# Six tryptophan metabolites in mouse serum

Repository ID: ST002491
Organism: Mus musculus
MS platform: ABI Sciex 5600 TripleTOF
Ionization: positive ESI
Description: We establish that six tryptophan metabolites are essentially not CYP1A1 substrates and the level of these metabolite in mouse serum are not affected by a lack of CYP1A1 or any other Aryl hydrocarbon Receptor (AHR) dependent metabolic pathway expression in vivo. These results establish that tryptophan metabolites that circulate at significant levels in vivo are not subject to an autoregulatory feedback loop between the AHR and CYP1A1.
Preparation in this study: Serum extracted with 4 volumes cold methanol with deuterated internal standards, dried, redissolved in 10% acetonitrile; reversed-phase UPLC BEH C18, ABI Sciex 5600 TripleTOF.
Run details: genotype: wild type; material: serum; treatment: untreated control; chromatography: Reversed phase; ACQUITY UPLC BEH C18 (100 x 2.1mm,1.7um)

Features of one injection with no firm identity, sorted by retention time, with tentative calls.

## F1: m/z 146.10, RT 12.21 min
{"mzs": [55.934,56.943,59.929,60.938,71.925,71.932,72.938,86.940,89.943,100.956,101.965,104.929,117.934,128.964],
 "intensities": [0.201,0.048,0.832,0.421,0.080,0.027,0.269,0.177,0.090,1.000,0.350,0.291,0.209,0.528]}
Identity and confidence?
Likely inorganic or metal-containing ion. Estimated probability 0.80.

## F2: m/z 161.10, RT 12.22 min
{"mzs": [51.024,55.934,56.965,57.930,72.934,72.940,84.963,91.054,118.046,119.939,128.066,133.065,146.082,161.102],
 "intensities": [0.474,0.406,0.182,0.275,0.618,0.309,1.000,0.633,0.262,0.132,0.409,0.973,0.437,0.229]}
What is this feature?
Likely inorganic or metal-containing ion. This scan alone may not settle the call. Estimated probability 0.78.

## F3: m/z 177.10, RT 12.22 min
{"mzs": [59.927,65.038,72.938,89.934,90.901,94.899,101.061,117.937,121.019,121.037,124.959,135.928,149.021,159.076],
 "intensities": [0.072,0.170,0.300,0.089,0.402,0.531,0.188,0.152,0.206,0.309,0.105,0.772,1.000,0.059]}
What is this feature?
Likely inorganic or metal-containing ion. This scan alone may not settle the call. Estimated probability 0.78.

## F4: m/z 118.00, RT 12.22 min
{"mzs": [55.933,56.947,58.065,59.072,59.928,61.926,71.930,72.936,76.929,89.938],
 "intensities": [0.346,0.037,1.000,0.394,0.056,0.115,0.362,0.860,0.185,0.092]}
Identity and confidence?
Likely inorganic or metal-containing ion. Estimated probability 0.80.

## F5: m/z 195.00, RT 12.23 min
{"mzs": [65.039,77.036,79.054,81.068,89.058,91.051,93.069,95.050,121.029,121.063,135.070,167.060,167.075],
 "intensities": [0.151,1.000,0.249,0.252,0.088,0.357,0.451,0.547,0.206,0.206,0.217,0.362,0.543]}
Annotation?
No confident formula. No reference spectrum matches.

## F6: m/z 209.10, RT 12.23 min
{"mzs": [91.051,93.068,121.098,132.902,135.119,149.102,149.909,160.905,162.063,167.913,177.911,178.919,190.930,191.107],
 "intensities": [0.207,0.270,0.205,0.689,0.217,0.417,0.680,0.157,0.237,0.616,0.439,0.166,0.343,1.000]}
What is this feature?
Likely inorganic or metal-containing ion. This scan alone may not settle the call. Estimated probability 0.78.

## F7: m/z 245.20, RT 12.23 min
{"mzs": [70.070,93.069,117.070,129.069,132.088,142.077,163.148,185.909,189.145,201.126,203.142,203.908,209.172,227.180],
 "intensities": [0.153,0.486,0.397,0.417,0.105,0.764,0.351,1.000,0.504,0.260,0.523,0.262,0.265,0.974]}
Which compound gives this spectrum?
No confident formula. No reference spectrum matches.

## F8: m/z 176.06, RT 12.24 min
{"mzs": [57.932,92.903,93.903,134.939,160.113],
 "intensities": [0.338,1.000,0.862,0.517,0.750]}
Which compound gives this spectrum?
Likely inorganic or metal-containing ion. This scan alone may not settle the call. Estimated probability 0.78.

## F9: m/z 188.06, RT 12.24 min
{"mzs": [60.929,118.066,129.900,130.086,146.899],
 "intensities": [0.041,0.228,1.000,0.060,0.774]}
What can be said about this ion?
Likely inorganic or metal-containing ion. This scan alone may not settle the call. Estimated probability 0.78.

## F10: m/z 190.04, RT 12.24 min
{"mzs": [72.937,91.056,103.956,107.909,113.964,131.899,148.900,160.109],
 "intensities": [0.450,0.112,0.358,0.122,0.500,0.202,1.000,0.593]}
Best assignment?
Likely inorganic or metal-containing ion. This scan alone may not settle the call. Estimated probability 0.78.

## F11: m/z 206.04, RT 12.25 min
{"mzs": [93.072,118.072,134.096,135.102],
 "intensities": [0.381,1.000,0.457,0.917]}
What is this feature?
Likely inorganic or metal-containing ion. This scan alone may not settle the call. Estimated probability 0.78.

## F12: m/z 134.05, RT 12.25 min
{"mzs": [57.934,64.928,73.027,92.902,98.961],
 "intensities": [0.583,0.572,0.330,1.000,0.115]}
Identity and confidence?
Likely inorganic or metal-containing ion. Estimated probability 0.80.

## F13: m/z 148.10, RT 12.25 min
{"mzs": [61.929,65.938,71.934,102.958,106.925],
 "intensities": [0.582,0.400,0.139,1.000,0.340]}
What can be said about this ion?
Likely inorganic or metal-containing ion. This scan alone may not settle the call. Estimated probability 0.78.

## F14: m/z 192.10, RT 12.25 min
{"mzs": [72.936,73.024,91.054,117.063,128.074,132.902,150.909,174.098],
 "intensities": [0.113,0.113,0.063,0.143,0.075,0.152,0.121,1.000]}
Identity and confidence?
Likely inorganic or metal-containing ion. This scan alone may not settle the call. Estimated probability 0.78.

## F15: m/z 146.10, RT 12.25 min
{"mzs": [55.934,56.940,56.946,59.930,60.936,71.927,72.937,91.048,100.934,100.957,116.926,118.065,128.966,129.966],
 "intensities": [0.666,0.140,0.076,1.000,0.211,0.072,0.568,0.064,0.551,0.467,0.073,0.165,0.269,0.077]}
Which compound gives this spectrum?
Likely inorganic or metal-containing ion. Estimated probability 0.80.

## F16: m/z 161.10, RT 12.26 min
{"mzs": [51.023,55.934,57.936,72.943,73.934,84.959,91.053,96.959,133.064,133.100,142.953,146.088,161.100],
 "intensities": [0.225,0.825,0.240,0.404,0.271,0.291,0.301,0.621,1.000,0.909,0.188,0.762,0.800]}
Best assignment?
Likely inorganic or metal-containing ion. This scan alone may not settle the call. Estimated probability 0.78. The spectrum may be mixed.

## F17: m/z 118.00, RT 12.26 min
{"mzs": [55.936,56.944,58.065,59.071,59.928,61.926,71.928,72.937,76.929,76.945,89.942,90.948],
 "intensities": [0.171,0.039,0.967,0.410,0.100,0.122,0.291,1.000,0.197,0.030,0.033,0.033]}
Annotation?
Likely inorganic or metal-containing ion. Estimated probability 0.80.

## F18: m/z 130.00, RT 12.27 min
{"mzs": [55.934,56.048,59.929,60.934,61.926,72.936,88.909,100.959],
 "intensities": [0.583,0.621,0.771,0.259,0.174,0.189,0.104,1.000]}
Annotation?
Likely inorganic or metal-containing ion. Estimated probability 0.80.

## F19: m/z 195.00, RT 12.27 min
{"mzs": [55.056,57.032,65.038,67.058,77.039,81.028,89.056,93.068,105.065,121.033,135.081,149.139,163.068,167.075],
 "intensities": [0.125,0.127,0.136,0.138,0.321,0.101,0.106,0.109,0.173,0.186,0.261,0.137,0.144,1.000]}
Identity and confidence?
No confident formula. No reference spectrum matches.

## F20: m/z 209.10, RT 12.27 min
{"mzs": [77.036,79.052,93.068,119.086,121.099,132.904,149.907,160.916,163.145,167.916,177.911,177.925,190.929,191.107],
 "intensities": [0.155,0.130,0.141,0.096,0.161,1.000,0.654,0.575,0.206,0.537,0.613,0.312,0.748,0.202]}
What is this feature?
Likely inorganic or metal-containing ion. Estimated probability 0.80.

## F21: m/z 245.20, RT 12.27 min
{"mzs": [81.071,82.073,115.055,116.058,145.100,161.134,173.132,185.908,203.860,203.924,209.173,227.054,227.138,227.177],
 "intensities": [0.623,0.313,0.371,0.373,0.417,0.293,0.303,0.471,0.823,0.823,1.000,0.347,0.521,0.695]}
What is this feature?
No confident formula. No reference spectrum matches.

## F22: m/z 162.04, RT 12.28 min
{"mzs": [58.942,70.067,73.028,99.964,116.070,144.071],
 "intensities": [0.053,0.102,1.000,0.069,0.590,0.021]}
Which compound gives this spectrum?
No confident formula. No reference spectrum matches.

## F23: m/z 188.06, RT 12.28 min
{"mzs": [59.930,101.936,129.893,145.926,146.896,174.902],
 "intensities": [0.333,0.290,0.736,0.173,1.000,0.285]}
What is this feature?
Likely inorganic or metal-containing ion. Estimated probability 0.80.

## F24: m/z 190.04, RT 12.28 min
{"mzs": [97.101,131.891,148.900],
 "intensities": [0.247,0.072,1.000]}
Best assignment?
Likely inorganic or metal-containing ion. This scan alone may not settle the call. Estimated probability 0.78.

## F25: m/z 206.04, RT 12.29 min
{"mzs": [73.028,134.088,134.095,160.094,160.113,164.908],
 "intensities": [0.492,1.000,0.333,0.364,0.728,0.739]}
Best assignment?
Likely inorganic or metal-containing ion. This scan alone may not settle the call. Estimated probability 0.78.

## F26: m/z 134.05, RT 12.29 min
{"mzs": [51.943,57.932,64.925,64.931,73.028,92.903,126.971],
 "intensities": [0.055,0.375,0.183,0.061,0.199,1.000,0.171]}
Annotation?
Likely inorganic or metal-containing ion. Estimated probability 0.80.

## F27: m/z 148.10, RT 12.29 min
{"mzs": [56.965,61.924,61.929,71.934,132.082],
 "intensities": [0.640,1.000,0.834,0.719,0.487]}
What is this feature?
Likely inorganic or metal-containing ion. This scan alone may not settle the call. Estimated probability 0.78.

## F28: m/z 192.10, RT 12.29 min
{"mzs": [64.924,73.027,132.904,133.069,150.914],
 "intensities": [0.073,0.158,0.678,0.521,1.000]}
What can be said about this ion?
Likely inorganic or metal-containing ion. This scan alone may not settle the call. Estimated probability 0.78.

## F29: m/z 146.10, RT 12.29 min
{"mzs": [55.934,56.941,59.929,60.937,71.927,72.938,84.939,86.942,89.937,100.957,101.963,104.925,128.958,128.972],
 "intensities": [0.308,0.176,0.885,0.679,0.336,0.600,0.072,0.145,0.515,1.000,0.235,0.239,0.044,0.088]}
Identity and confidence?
Likely inorganic or metal-containing ion. Estimated probability 0.80.
